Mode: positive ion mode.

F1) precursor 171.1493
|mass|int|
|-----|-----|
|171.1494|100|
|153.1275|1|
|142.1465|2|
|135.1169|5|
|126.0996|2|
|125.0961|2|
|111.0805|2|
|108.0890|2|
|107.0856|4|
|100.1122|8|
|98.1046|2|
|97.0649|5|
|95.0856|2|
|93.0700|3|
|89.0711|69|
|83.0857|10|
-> Ion C9H19N2O+, likely [M+H]+ of C9H18N2O; structure open. Retention 5.7 min.
Assigned peaks: 83.0857 C6H11+ | 89.0711 C3H9N2O+ | 93.0700 C7H9+ | 97.0649 C6H9O+ | 100.1122 C6H14N+ | 107.0856 C8H11+ | 171.1494 C9H19N2O+ (precursor)
Ranked candidates for C9H18N2O [M+H]+: 3-Cyclohexyl-1,1-dimethylurea, CN(C)C(=O)NC1CCCCC1: 24% | 1-Cyclohexyl-3-ethylurea, CCNC(=O)NC1CCCCC1: 5% | other: 71%

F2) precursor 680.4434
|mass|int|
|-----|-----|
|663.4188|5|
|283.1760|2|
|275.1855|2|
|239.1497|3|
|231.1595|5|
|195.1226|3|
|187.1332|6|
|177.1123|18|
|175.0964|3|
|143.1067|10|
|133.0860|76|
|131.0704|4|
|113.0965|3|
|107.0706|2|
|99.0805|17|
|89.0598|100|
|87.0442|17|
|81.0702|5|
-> [M+NH4]+ of C30H62O15; a weak lead is OCCOCCOCCOCCOCCOCCOCCCCOCCOCCOCCOCCOCCOCCOCCO or something close to it. Likely class: Organooxygen compounds. Retention 5.7 min.
Assigned peaks: 81.0702 C6H9+ | 87.0442 C4H7O2+ | 89.0598 C4H9O2+ | 99.0805 C6H11O+ | 131.0704 C6H11O3+ | 133.0860 C6H13O3+ | 143.1067 C8H15O2+ | 177.1123 C8H17O4+ | 187.1332 C10H19O3+ | 231.1595 C12H23O4+
Ranked candidates for C30H62O15 [M+NH4]+: CCOCCOCCOCCOCCOCCOCCOCCOCCOCCOCCOCCOCCOCCOCCO: 30% | OCCOCCOCCOCCOCCOCCOCCCCOCCOCCOCCOCCOCCOCCOCCO: 17% | other: 53%

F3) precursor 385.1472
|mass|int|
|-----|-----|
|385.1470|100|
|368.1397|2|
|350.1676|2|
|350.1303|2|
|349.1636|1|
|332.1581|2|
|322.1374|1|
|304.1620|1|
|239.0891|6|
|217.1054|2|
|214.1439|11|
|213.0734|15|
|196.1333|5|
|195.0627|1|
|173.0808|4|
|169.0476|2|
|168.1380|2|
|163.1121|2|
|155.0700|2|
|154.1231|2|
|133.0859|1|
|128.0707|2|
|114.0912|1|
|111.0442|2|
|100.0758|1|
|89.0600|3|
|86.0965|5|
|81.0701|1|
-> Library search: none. Formula: undetermined. Mass differences fit C6H10O4 to 239.0891. Fragments with one fitting formula: 173.0808 C8H13O4+, 168.1380 C10H18NO+, 163.1121 C11H15O+, 155.0700 C8H11O3+, 154.1231 C9H16NO+, 133.0859 C6H13O3+, 128.0707 C6H10NO2+, 114.0912 C6H12NO+, 111.0442 C6H7O2+, 100.0758 C5H10NO+, 89.0600 C4H9O2+, 86.0965 C5H12N+, 81.0701 C6H9+. Retention 5.8 min.

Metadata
Source given for the study: environmental samples
Acquired on: Q Exactive
Study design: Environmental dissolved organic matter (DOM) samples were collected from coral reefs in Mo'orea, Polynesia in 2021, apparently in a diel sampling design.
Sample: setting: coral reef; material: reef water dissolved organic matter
Title: Moorea2021 Diel PearlJam Recharge
MassIVE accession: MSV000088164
